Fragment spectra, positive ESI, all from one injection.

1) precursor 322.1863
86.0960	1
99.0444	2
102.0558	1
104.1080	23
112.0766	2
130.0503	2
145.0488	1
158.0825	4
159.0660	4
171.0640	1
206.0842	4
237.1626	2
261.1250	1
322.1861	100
Formula candidates: C14H28NO7+ (77% of fragment height). Assuming C14H28NO7+: fragment formulas: 206.0842 C11H12NO3+, 159.0660 C7H11O4+, 158.0825 C7H12NO3+, 145.0488 C6H9O4+, 99.0444 C5H7O2+. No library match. Retention 0.4 min.

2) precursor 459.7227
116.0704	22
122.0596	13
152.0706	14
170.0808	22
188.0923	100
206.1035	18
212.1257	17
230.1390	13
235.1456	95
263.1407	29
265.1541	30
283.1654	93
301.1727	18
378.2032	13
Fragments with one fitting formula: 116.0704 C5H10NO2+. Formula: undetermined. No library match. Retention 2.4 min.

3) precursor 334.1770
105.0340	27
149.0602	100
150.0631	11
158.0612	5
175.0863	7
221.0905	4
Tentatively Val-pro-pro, CC(C)C(N)C(=O)N1CCCC1C(=O)N1CCCC1C(=O)O or a related isomer (C15H25N3O4, [M+Na]+). Another ion of the same compound would help confirm this. Retention 1.2 min.
Annotated peaks: m/z 105.0340 C7H5O+ | m/z 149.0602 C9H9O2+ | m/z 158.0612 C10H8NO+ | m/z 221.0905 C9H14N2NaO3+

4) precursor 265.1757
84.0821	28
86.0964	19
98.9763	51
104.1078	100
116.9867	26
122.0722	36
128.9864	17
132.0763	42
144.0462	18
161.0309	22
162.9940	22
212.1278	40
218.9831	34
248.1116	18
Composition C11H25N2O5+; not identified further. A better scan would help confirm this. Some main peaks are unassigned, so the spectrum may be mixed. Retention 0.2 min.

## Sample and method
Source: Homo sapiens
MS platform: maXis
Preparation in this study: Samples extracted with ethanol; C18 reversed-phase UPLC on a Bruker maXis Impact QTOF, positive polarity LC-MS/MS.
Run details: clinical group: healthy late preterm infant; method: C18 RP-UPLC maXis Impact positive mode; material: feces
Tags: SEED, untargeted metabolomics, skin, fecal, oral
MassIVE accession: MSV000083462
